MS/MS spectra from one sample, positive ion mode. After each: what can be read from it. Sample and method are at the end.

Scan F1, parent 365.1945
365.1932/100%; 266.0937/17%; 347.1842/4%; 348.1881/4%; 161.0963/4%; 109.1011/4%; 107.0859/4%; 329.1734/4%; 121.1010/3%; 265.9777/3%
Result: Mass differences fit H2O to 347.1842, 2 H2O to 329.1734. Low-mass fragments fit 121.1010 C9H13+, 109.1011 C8H13+, 107.0859 C8H11+. No confident formula. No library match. RT = 570 s

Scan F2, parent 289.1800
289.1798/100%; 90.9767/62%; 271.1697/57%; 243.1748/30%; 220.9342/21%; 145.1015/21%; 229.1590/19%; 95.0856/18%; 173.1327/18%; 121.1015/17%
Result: Ion formula C18H25O3+; adduct and structure open. (p = 0.97). RT = 571 s.
Fragment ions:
95.0856 C7H11+
121.1015 C9H13+
145.1015 C11H13+
173.1327 C13H17+
229.1590 C16H21O+
243.1748 C17H23O+
271.1697 C18H23O2+
289.1798 C18H25O3+ precursor

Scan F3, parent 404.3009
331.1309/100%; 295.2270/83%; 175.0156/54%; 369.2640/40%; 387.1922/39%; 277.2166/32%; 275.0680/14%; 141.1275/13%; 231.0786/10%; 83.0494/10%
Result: Ion formula C21H42NO6+; adduct and structure open. A better scan would help confirm this. Much of the strong signal is not assigned to this ion. RT = 571 s

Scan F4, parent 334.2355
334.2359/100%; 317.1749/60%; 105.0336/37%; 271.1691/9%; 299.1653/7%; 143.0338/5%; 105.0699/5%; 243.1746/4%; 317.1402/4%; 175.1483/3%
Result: Ion formula C18H33NNaO3+; adduct and structure open. This ion alone may not settle the call. RT = 573 s

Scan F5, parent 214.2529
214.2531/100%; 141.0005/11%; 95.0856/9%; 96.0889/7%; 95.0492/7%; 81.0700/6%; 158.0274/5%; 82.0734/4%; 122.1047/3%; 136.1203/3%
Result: Ion formula probably C14H32N+. RT = 574 s

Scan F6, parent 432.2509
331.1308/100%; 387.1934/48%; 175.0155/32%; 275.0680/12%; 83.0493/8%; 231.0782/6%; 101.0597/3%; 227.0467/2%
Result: Ion formula probably C21H39NO6P+. This ion alone may not settle the call. (p = 0.50). RT = 575 s.
Fragment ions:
83.0493 C5H7O+
175.0155 C6H8O4P+
231.0782 C10H16O4P+
275.0680 C11H16O6P+
331.1308 C15H24O6P+
387.1934 C19H32O6P+

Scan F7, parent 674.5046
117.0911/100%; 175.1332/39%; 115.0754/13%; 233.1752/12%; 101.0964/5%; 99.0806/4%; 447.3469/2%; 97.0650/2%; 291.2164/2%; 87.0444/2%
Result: [M+NH4]+ of C33H68O12, probably PPG (11), CC(O)COC(C)COC(C)COC(C)COC(C)COC(C)COC(C)COC(C)COC(C)COC(C)COC(C)CO. (p = 0.71). RT = 576 s.
Chance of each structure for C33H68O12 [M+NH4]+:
PPG (11), CC(O)COC(C)COC(C)COC(C)COC(C)COC(C)COC(C)COC(C)COC(C)COC(C)COC(C)CO, p=0.71
none of these, p=0.29
Fragment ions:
101.0964 C6H13O+
115.0754 C6H11O2+
117.0911 C6H13O2+
175.1332 C9H19O3+
233.1752 C12H25O4+

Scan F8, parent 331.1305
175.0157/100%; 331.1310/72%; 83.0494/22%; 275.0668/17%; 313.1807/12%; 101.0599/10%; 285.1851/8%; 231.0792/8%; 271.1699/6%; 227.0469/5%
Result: Ion formula probably C12H24N2NaO5S+. The call may need more than this one scan. (p = 0.69). RT = 576 s.
Fragment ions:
83.0494 C5H7O+
101.0599 C5H9O2+
227.0469 C7H12N2NaO3S+
231.0792 C9H15N2O3S+
275.0668 C8H16N2NaO5S+
331.1310 C12H24N2NaO5S+ precursor

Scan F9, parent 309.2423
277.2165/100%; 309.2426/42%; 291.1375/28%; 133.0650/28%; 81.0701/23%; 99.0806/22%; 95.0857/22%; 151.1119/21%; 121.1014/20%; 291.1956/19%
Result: A weak lead: FA 18:3;O methyl ester, C19H32O3, [M+H]+. (p = 0.70). RT = 576 s.
Fragment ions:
81.0701 C6H9+
95.0857 C7H11+
99.0806 C6H11O+
121.1014 C9H13+
133.0650 C9H9O+
151.1119 C10H15O+
277.2165 C18H29O2+
309.2426 C19H33O3+ precursor

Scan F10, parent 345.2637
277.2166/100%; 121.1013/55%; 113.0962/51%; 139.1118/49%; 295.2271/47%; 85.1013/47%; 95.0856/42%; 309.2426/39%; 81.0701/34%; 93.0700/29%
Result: A weak lead: FA 18:1;O3 methyl ester, C19H36O5, [M+H]+. (p = 0.54). RT = 577 s.
Fragment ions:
81.0701 C6H9+
85.1013 C6H13+
93.0700 C7H9+
95.0856 C7H11+
113.0962 C7H13O+
121.1013 C9H13+
139.1118 C9H15O+
277.2166 C18H29O2+
295.2271 C18H31O3+
309.2426 C19H33O3+

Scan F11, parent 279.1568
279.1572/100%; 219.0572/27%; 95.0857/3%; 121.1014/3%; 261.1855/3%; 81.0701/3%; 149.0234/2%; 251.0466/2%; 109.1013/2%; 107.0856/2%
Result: Ion formula probably C14H24NaO4+. RT = 578 s

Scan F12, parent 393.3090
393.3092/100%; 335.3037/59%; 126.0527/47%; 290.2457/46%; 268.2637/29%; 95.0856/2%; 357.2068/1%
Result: [M+Na]+ of C21H42N2O3; probably Myristamidopropyl betaine, CCCCCCCCCCCCCC(=O)NCCC[N+](C)(C)CC(=O)[O-] or a near isomer. (p = 0.74). RT = 578 s.
Chance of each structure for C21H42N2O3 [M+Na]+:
Myristamidopropyl betaine, CCCCCCCCCCCCCC(=O)NCCC[N+](C)(C)CC(=O)[O-], p=0.74
none of these, p=0.26
Fragment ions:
126.0527 C4H9NNaO2+
268.2637 C17H34NO+
290.2457 C17H33NNaO+
335.3037 C19H40N2NaO+
393.3092 C21H42N2NaO3+ precursor

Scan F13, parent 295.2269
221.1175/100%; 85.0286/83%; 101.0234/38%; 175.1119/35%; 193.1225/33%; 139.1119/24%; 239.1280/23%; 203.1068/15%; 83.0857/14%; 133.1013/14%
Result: Ion formula C18H31O3+; adduct and structure open. A better scan would help confirm this. (p = 0.98). RT = 578 s.
Fragment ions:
83.0857 C6H11+
85.0286 C4H5O2+
101.0234 C4H5O3+
133.1013 C10H13+
139.1119 C9H15O+
193.1225 C12H17O2+

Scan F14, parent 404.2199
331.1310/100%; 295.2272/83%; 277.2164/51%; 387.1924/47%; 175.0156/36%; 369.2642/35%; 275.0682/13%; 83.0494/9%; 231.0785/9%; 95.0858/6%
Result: Mass differences fit NH3 to 387.1924. Low-mass fragments fit 95.0858 C7H11+, 83.0494 C5H7O+. No confident formula. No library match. RT = 579 s

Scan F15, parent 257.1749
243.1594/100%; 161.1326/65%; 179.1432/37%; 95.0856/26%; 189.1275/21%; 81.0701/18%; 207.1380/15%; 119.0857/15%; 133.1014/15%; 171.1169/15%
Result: A weak lead: FA 13:2;O2 methyl ester, C14H24O4, [M+H]+. (p = 0.56). RT = 579 s.
Fragment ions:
81.0701 C6H9+
95.0856 C7H11+
119.0857 C9H11+
133.1014 C10H13+
161.1326 C12H17+
171.1169 C13H15+
179.1432 C12H19O+
189.1275 C13H17O+
207.1380 C13H19O2+
243.1594 C13H23O4+

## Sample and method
Source given for the study: environmental samples
Acquired on: Q Exactive
Method: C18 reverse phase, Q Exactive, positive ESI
Extract: solid phase extraction (PPL), methanol
Material: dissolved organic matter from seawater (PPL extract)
Project: Lab ETNP 2017 and 2018
